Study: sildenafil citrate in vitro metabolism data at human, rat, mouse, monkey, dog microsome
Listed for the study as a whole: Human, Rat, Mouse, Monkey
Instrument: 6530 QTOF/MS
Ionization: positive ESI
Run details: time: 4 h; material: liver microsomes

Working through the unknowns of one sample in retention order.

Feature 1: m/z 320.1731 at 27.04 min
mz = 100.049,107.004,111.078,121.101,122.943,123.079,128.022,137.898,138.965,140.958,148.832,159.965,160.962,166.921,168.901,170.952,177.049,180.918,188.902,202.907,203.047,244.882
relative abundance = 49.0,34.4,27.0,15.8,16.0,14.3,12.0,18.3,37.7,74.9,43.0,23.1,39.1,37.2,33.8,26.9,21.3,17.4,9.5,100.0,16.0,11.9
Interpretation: No confident match or formula.

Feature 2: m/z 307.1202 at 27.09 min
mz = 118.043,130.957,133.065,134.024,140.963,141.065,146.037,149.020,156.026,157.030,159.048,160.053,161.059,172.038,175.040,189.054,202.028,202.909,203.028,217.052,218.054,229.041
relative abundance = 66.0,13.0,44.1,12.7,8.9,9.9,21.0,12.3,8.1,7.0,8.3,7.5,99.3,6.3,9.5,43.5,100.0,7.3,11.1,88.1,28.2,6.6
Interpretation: Small ions: 133.065 C9H9O+. Tentative formulas, best first: C17H15N4O2+ (55% of fragment height).

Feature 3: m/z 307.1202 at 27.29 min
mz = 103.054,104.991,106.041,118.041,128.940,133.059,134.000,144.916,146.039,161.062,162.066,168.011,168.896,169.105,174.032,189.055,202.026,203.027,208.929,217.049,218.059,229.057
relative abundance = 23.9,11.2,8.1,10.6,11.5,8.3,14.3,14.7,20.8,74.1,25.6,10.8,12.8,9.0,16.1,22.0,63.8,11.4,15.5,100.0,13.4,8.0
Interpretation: Neutral losses: C6H10O4 to 161.062. Small ions: 103.054 C8H7+.

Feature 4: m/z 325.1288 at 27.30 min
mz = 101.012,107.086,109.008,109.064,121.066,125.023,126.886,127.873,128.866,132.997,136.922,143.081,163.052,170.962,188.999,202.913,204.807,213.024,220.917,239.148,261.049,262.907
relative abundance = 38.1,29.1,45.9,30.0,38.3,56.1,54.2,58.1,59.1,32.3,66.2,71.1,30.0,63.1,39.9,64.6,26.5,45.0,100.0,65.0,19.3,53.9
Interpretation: Small ions: 121.066 C8H9O+, 107.086 C8H11+.

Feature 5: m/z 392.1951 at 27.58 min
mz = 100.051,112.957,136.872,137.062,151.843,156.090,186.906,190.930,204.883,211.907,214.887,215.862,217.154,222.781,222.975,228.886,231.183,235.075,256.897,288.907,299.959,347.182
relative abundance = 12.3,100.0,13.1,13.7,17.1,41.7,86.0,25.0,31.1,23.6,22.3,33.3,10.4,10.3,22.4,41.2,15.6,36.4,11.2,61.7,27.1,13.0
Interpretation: Small ions: 100.051 C3H6N3O+.

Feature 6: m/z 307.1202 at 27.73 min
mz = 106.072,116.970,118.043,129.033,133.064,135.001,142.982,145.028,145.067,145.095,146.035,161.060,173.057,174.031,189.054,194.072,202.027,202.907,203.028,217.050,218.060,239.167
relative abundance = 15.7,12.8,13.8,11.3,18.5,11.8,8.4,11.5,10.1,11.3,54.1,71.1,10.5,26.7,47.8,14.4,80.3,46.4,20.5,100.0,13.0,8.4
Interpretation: Neutral losses: C6H10O4 to 161.060, C6H10O5 to 145.067.

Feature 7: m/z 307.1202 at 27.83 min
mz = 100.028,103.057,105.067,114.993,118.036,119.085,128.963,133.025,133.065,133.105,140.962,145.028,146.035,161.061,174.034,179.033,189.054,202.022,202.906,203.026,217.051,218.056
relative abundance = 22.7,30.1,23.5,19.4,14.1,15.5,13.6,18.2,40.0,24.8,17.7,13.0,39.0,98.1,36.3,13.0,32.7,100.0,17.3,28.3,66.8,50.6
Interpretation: Neutral losses: C6H10O4 to 161.061.

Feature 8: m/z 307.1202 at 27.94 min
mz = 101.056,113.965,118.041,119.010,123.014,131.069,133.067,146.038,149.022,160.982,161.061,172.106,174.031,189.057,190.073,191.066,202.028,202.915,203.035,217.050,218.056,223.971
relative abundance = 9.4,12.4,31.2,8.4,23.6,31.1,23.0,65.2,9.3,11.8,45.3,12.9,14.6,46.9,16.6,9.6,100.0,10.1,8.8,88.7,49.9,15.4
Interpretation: Neutral losses: C6H10O4 to 161.061. Small ions: 118.041 C6H4N3+.

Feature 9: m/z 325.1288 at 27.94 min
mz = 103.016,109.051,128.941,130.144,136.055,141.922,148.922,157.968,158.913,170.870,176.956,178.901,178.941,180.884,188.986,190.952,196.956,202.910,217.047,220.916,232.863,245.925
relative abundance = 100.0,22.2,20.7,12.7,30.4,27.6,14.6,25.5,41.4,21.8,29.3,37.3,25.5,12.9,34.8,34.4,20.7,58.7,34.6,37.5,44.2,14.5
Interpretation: Small ions: 109.051 C4H5N4+.

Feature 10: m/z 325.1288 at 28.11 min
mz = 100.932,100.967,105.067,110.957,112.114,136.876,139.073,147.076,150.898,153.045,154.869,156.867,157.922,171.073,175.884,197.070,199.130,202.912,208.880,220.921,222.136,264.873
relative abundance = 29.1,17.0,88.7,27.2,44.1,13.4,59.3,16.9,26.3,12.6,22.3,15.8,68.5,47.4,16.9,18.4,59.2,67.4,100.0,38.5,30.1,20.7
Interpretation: Small ions: 105.067 C3H9N2O2+.

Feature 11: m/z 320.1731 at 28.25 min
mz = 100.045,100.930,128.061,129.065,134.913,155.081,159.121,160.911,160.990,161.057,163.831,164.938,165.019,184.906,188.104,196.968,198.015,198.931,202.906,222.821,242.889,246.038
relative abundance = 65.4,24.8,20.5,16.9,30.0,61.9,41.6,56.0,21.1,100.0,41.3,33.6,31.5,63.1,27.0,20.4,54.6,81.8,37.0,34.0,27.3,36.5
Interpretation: No annotation.

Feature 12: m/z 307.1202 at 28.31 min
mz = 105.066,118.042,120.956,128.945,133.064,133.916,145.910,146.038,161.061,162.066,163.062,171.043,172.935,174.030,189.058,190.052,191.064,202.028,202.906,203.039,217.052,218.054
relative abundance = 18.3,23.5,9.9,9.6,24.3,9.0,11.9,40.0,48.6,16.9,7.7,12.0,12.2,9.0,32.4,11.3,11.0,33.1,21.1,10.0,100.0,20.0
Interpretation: Neutral losses: C6H10O4 to 161.061. Small ions: 105.066 C3H9N2O2+.

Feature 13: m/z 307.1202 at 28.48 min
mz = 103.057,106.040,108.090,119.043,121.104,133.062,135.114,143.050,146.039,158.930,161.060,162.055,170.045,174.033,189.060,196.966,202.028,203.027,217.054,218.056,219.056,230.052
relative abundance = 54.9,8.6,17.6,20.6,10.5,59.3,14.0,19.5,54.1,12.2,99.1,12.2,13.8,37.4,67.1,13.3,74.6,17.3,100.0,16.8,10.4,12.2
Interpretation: Neutral losses: C6H10O4 to 161.060.

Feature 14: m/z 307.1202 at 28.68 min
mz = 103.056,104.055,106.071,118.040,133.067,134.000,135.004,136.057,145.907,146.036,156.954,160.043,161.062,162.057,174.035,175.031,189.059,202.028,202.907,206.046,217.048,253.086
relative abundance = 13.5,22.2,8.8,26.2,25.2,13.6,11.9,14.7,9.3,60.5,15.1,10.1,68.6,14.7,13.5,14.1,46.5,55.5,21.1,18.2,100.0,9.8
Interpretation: Neutral losses: C6H10O4 to 161.062.

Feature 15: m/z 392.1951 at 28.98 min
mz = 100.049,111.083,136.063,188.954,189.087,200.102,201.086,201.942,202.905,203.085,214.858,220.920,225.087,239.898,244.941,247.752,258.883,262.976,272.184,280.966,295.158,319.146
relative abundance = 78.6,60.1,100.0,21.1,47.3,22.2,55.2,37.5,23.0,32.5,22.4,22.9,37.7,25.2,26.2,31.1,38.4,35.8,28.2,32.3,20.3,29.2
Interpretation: Small ions: 136.063 C5H6N5+.

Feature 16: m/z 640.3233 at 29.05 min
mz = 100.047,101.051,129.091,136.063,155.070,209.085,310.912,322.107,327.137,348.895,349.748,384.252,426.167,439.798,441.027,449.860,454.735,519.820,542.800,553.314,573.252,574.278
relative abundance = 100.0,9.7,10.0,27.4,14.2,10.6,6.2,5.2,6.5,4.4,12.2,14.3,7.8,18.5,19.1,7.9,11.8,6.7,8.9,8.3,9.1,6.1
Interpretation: Small ions: 155.070 C8H11O3+, 129.091 C7H13O2+.

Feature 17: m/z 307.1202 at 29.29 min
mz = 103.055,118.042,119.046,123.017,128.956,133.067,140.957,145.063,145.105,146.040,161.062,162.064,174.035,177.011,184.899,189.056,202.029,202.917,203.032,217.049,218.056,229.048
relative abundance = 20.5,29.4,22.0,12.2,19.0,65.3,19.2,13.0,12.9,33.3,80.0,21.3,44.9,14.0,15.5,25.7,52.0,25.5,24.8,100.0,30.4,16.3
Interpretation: Neutral losses: C6H10O4 to 161.062. Small ions: 103.055 C8H7+.

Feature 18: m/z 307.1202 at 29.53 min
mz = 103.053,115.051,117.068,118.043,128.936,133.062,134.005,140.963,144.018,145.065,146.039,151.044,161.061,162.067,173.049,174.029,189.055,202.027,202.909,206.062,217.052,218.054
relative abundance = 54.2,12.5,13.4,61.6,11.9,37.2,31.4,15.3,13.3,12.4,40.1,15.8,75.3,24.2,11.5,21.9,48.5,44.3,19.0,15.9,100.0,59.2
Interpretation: Neutral losses: C6H10O4 to 161.061. Small ions: 145.065 C10H9O+.

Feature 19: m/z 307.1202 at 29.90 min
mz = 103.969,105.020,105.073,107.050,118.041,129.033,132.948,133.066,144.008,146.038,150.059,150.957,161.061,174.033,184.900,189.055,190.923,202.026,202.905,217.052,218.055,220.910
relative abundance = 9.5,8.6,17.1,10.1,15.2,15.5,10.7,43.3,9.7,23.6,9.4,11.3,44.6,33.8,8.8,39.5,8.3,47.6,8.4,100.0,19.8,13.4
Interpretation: Neutral losses: C6H10O4 to 161.061. Small ions: 118.041 C6H4N3+.

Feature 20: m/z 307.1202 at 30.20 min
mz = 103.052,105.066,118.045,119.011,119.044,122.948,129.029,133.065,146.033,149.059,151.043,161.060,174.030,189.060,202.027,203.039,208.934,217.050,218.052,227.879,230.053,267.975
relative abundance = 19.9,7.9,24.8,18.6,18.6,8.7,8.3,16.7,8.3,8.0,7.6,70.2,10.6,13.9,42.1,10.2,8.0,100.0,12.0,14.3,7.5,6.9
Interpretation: Neutral losses: C6H10O4 to 161.060. Small ions: 105.066 C3H9N2O2+.

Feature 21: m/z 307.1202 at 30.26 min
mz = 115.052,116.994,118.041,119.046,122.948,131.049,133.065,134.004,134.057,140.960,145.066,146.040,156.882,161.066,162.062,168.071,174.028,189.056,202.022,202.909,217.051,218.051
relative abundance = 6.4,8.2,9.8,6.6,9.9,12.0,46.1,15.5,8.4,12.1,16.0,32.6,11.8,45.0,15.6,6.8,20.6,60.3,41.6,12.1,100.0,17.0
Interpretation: Neutral losses: C6H10O5 to 145.066.

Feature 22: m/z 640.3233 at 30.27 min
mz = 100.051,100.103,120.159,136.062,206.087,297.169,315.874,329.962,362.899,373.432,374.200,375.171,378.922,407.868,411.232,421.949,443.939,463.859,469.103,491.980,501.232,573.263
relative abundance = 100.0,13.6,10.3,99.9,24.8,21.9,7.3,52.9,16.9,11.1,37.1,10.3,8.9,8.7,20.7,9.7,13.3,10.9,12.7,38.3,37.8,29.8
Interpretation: Small ions: 136.062 C5H6N5+, 100.051 C3H6N3O+.
